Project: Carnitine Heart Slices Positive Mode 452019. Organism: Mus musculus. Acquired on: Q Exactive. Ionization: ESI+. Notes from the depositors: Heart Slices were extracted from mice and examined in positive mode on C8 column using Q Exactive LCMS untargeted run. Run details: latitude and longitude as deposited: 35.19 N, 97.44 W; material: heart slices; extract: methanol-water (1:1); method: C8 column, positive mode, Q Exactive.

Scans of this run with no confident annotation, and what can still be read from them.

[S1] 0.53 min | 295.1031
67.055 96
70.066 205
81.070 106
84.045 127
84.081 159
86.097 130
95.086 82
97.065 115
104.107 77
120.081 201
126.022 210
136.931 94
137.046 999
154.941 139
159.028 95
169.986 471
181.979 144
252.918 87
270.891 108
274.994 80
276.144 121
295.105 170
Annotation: Best ion formula, uncertain: C12H15N4O5+.
Annotated peaks: 295.105 precursor; 120.081 C8H10N+; 97.065 C6H9O+; 95.086 C7H11+; 84.081 C5H10N+; 84.045 C4H6NO+; 81.070 C6H9+; 70.066 C4H8N+; 67.055 C5H7+
Possible structures for C12H14N4O5 [M+H]+ (probability): 7-nitrobenzoxadiazole-6-aminohexanoic acid, O=C(O)CCCCCNc1ccc([N+](=O)[O-])c2nonc12 10%; O=c1[nH]cnc2c1ncn2C1OC2(CO)CCOC2C1O 7%; COC(=O)C1CC(n2cnc3c(=O)[nH]cnc32)OC1CO 3%; other 80%

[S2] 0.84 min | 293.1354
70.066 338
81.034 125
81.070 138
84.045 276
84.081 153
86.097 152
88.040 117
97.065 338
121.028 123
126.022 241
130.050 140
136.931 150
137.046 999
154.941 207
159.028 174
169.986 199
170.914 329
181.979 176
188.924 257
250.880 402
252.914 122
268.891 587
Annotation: Fragments with one fitting formula: 130.050 C5H8NO3+, 88.040 C3H6NO2+, 86.097 C5H12N+, 84.081 C5H10N+, 84.045 C4H6NO+, 81.070 C6H9+, 81.034 C5H5O+, 70.066 C4H8N+. Often a marker: 86.097 (leucine or isoleucine immonium), 84.081 (lysine or pipecolate immonium), 84.045 (glutamate or glutamine fragment); isomers are possible. No formula scored well. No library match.

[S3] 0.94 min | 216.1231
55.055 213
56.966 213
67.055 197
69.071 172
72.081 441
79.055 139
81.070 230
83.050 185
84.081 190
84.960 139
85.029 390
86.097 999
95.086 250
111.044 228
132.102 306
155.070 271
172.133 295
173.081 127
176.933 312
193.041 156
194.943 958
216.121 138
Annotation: C10H18NO4+; most likely C10H17NO4 as [M+H]+. No structure assigned.
Annotated peaks: 216.121 precursor; 173.081 C8H13O4+; 172.133 C9H18NO2+; 155.070 C8H11O3+; 132.102 C6H14NO2+; 111.044 C6H7O2+; 95.086 C7H11+; 86.097 C5H12N+; 85.029 C4H5O2+; 84.081 C5H10N+; 83.050 C5H7O+; 81.070 C6H9+; 79.055 C6H7+; 72.081 C4H10N+; 69.071 C5H9+; 67.055 C5H7+; 55.055 C4H7+
